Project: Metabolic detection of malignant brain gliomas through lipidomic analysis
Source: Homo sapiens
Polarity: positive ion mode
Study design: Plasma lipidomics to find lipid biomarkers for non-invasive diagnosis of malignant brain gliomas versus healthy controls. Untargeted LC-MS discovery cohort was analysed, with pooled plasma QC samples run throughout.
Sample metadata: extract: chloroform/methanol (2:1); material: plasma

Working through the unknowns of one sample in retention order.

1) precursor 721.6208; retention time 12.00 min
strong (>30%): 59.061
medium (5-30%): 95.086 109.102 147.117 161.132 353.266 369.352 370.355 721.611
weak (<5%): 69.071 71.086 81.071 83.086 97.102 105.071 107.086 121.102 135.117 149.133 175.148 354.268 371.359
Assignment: Ion formula probably C47H81N2O3+. Another ion of the same compound would help confirm this.
Peak formulas, by exact mass: 59.061 = C2H7N2+; 81.071 = C6H9+; 95.086 = C7H11+; 109.102 = C8H13+; 135.117 = C10H15+; 147.117 = C11H15+; 161.132 = C12H17+

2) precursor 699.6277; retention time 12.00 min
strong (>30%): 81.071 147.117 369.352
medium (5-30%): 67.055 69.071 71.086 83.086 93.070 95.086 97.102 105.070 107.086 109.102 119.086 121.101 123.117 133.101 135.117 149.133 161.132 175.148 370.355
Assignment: Ion formula probably C46H83O4+.
Peak formulas, by exact mass: 67.055 = C5H7+; 69.071 = C5H9+; 71.086 = C5H11+; 81.071 = C6H9+; 83.086 = C6H11+; 93.070 = C7H9+; 95.086 = C7H11+; 97.102 = C7H13+; 105.070 = C8H9+; 107.086 = C8H11+; 109.102 = C8H13+; 119.086 = C9H11+; 121.101 = C9H13+; 123.117 = C9H15+; 133.101 = C10H13+; 135.117 = C10H15+; 147.117 = C11H15+; 149.133 = C11H17+; 161.132 = C12H17+; 175.148 = C13H19+; 369.352 = C27H45+

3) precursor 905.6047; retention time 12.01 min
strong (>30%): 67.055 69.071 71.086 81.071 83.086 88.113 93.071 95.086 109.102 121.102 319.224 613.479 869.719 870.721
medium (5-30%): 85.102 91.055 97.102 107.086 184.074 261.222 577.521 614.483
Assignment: Small ions: 121.102 C9H13+, 109.102 C8H13+, 107.086 C8H11+, 97.102 C7H13+, 95.086 C7H11+, 93.071 C7H9+, 91.055 C7H7+, 88.113 C5H14N+, 85.102 C6H13+, 83.086 C6H11+, 81.071 C6H9+, 71.086 C5H11+, 69.071 C5H9+, 67.055 C5H7+.
